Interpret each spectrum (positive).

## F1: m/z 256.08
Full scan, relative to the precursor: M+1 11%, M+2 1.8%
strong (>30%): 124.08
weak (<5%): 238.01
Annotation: Best ion formula, uncertain: C11H14NO6+. A better scan would help confirm this. Eluted at 9.0 min. Energy setting: 35.

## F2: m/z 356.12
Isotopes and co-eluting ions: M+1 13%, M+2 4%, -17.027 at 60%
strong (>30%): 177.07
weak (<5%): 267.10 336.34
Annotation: Composition C12H22NO11+; not identified further. This ion alone may not settle the call. Eluted at 9.8 min. Energy setting: 35.

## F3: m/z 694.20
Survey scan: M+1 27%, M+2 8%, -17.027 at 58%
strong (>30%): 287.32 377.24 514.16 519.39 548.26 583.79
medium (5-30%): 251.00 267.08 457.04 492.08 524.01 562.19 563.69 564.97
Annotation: Composition C24H40NO22+; not identified further. This ion alone may not settle the call. Eluted at 9.9 min. Energy setting: 35.

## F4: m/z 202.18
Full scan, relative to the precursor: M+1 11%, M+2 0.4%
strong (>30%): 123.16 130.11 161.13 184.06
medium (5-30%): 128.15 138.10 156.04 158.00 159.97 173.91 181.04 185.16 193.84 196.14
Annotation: Best ion formula, uncertain: C11H24NO2+. Eluted at 10.7 min. Energy setting: 35.

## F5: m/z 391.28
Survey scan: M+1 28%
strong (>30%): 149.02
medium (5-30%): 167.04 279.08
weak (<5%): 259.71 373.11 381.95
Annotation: Best ion formula, uncertain: C24H39O4+. Eluted at 13.6 min. Energy setting: 35.

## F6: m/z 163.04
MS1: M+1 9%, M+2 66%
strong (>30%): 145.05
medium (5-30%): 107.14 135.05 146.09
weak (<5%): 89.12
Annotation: Composition C9H7O3+; not identified further. A better scan would help confirm this. Eluted at 18.1 min. Energy setting: 35.

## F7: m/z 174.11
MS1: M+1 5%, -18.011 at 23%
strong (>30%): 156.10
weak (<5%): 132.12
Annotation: Best ion formula, uncertain: C8H16NO3+. Eluted at 19.1 min. Energy setting: 35.

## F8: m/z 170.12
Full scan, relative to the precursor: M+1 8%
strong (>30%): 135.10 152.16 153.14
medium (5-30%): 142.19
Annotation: Best ion formula, uncertain: C9H16NO2+. This ion alone may not settle the call. Eluted at 21.8 min. Energy setting: 35.

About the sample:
Listed for the study as a whole: Physcomitrium patens, blank sample
Mass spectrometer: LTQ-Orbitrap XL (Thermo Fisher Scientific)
This injection: strain: Gransden; organism: Physcomitrium patens; tissue: gametophore; treatment: 18O treatment
Title: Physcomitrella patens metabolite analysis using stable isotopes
